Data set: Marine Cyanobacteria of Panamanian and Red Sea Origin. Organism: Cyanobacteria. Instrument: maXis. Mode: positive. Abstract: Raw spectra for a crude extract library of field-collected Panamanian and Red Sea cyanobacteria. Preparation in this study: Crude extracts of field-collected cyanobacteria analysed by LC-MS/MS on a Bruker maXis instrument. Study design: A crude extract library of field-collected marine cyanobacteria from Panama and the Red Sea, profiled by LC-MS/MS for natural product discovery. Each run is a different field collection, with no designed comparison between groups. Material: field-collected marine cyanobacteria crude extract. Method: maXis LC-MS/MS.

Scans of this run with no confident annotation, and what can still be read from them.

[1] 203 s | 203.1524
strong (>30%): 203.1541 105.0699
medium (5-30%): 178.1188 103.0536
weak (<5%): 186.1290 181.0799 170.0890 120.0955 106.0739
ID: Tentative composition C13H19N2+.
Peaks:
  m/z 103.0536 C8H7+ loss of C5H12N2
  m/z 105.0699 C8H9+ loss of C5H10N2
  m/z 186.1290 C13H16N+ loss of NH3
  m/z 203.1541 C13H19N2+ (precursor)

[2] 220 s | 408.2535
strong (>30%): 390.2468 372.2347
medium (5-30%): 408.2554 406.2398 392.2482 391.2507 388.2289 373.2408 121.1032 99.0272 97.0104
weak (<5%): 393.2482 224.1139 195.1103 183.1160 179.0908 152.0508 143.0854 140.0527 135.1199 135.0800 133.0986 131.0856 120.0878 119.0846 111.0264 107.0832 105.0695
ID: Tentative composition C23H38NO3S+.
Peaks:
  m/z 97.0104 C5H5S+
  m/z 99.0272 C5H7S+
  m/z 119.0846 C9H11+
  m/z 131.0856 C10H11+
  m/z 179.0908 C11H15S+
  m/z 372.2347 C23H34NOS+ loss of 2 H2O
  m/z 390.2468 C23H36NO2S+ loss of H2O
  m/z 408.2554 C23H38NO3S+ (precursor)

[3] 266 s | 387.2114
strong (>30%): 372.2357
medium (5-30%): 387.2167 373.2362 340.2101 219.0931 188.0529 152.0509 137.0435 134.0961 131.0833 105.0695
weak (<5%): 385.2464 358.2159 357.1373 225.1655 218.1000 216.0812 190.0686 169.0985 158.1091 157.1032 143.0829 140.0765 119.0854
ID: Tentative composition C21H32NaO5+. This ion alone may not settle the call. Much of the strong signal is not assigned to this ion.

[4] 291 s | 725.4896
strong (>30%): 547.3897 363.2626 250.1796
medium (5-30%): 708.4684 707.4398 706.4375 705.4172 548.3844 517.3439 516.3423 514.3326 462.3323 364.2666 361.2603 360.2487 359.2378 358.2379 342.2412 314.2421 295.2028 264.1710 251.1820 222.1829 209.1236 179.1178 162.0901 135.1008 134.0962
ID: Tentative composition C40H65N6O6+.
Ranked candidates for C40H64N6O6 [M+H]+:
  34% Almiramide B, C#CCCCCC(C)C(=O)N(C)C(C(=O)N(C)C(C(=O)NC(C(=O)N(C)C(C)C(=O)N(C)C(Cc1ccccc1)C(N)=O)C(C)C)C(C)C)C(C)C
  66% not listed
Peaks:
  m/z 179.1178 C10H15N2O+
  m/z 209.1236 C6H17N4O4+
  m/z 250.1796 C15H24NO2+
  m/z 264.1710 C14H22N3O2+
  m/z 314.2421 C16H32N3O3+
  m/z 360.2487 C17H34N3O5+
  m/z 514.3326 C29H44N3O5+
  m/z 708.4684 C40H62N5O6+ loss of NH3

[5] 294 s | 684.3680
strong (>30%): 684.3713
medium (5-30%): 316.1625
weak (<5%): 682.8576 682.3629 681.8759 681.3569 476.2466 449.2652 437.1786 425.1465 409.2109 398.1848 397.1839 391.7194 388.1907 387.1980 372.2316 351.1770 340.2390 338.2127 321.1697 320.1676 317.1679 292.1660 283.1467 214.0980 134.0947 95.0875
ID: Tentative composition C37H51N5NaO6+.
Ranked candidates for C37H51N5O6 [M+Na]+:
  43% Dragomabin, C#CCCCCC(C)C(=O)N(C)C(Cc1ccccc1)C(=O)NC(C)C(=O)N(C)C(C)C(=O)N(C)C(Cc1ccc(OC)cc1)C(N)=O
  57% not listed
Peaks:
  m/z 214.0980 C12H12N3O+
  m/z 684.3713 C37H51N5NaO6+ (precursor)

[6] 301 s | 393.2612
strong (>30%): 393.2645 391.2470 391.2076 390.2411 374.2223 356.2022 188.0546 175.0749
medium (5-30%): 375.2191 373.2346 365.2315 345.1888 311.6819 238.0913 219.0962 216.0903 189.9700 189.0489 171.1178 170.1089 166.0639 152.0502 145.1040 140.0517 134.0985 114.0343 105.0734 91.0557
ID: Tentative composition C21H38NaO5+. This spectrum alone may not be enough to confirm it.

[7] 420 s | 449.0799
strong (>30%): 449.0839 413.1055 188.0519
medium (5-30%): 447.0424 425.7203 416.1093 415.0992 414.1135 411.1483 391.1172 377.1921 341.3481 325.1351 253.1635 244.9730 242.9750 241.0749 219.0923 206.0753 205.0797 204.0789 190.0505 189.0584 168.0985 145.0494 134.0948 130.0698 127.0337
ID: Tentative composition C20H24Cl2N2NaO2S+.
Ranked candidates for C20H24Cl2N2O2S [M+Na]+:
  38% Dechlorobarbamide, COC(=CC(=O)N(C)C(Cc1ccccc1)c1nccs1)CC(C)C(Cl)Cl
  62% not listed
Peaks:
  m/z 127.0337 C5H7N2S+
  m/z 130.0698 C6H12NS+
  m/z 145.0494 C4H11ClN2Na+
  m/z 168.0985 C7H15NNaO2+
  m/z 244.9730 C9H7Cl2N2S+
  m/z 413.1055 C20H23ClN2NaO2S+ loss of HCl
  m/z 415.0992 C20H22Cl2N2NaO2+ loss of H2S
  m/z 449.0839 C20H24Cl2N2NaO2S+ (precursor)

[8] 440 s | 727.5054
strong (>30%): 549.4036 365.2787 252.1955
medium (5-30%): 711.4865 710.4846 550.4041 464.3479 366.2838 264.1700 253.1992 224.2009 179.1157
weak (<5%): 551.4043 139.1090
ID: Likely formula C40H66N6O6 ([M+H]+, ion C40H67N6O6+). Class: Carboxylic acids and derivatives.
Ranked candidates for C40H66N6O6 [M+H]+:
  48% Almiramide C, C=CCCCCC(C)C(=O)N(C)C(C(=O)N(C)C(C(=O)NC(C(=O)N(C)C(C)C(=O)N(C)C(Cc1ccccc1)C(N)=O)C(C)C)C(C)C)C(C)C
  52% not listed
Peaks:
  m/z 224.2009 C14H26NO+
  m/z 252.1955 C15H26NO2+
  m/z 264.1700 C14H22N3O2+
  m/z 710.4846 C40H64N5O6+ loss of NH3
  m/z 711.4865 C39H63N6O6+ loss of CH4
